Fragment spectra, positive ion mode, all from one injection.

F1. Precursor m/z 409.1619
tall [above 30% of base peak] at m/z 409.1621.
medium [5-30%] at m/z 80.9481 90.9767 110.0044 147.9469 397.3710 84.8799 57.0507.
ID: Best ion formula, uncertain: C22H26NaO6+. Another ion of the same compound would help confirm this. Eluted at 4.7 min.

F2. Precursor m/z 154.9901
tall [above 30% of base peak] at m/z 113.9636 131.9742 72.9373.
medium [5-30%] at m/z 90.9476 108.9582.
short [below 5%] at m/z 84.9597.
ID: Reads as inorganic or metal-containing ion. Eluted at 4.7 min.

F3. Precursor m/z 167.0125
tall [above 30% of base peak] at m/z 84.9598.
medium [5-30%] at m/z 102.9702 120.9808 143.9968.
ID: Reads as inorganic or metal-containing ion. Eluted at 4.8 min.

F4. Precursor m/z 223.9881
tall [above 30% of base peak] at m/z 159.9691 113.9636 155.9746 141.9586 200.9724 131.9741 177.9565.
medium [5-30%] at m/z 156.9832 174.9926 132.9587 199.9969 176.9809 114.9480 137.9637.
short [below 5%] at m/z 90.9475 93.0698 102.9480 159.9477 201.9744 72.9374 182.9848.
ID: Reads as inorganic or metal-containing ion. Eluted at 4.6 min.

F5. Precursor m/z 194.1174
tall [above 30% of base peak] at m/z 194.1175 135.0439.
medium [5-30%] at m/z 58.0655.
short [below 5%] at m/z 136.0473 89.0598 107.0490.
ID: [M]+ of C11H16NO2; best candidate, uncertain: (4-carboxyphenyl)methyl-trimethylazanium, C[N+](C)(C)Cc1ccc(C(=O)O)cc1. Eluted at 4.7 min.
Peaks:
- 194.1175 precursor
- 135.0439 C8H7O2+ (loss of C3H9N)
- 58.0655 C3H8N+
Candidates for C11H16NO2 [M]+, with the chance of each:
- (4-carboxyphenyl)methyl-trimethylazanium, C[N+](C)(C)Cc1ccc(C(=O)O)cc1 (58%)
- (3-carboxyphenyl)methyl-trimethylazanium, C[N+](C)(C)Cc1cccc(C(=O)O)c1 (6%)
- something else (36%)

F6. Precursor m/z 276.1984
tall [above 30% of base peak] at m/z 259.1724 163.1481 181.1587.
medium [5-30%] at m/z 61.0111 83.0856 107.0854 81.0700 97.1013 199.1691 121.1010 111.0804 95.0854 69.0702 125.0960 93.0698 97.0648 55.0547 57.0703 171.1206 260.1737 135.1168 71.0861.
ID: Ranked ion formulas (unconfirmed): C14H30NO2S+ (score 0.65, explains 97%). Top candidate: [M+H]+ of C14H29NO2S. Assuming C14H30NO2S+: peaks explained: 259.1724 C14H27O2S+, 199.1691 C12H23O2+, 181.1587 C12H21O+, 171.1206 C10H19S+, 163.1481 C12H19+, 135.1168 C10H15+, 125.0960 C8H13O+, 121.1010 C9H13+, 111.0804 C7H11O+, 107.0854 C8H11+, 97.1013 C7H13+, 97.0648 C6H9O+, 95.0854 C7H11+, 93.0698 C7H9+, 83.0856 C6H11+, 81.0700 C6H9+, 71.0861 C5H11+, 69.0702 C5H9+, 61.0111 C2H5S+, 57.0703 C4H9+, 55.0547 C4H7+. Mass differences fit NH3 to 259.1724. Eluted at 4.8 min.

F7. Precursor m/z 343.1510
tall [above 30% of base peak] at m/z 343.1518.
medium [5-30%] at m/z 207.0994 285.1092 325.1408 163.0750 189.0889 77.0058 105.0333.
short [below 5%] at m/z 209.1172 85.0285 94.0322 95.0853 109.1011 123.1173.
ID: Ion C18H24NaO5+, likely [M+Na]+ of C18H24O5; structure open. Eluted at 4.9 min.
Peaks:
- 343.1518 precursor
- 325.1408 C18H22NaO4+ (loss of H2O)
- 285.1092 C15H18NaO4+ (loss of C3H6O)
- 209.1172 C12H17O3+
- 207.0994 C10H16NaO3+
- 189.0889 C10H14NaO2+
- 163.0750 C10H11O2+
- 123.1173 C9H15+
- 109.1011 C8H13+
- 105.0333 C7H5O+
- 95.0853 C7H11+
- 85.0285 C4H5O2+

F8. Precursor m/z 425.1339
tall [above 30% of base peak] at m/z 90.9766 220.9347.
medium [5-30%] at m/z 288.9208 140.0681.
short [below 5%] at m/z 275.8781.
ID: Best ion formula, uncertain: C22H26KO6+. Another ion of the same compound would help confirm this. Some main peaks are unassigned, so the spectrum may be mixed. Eluted at 4.9 min.
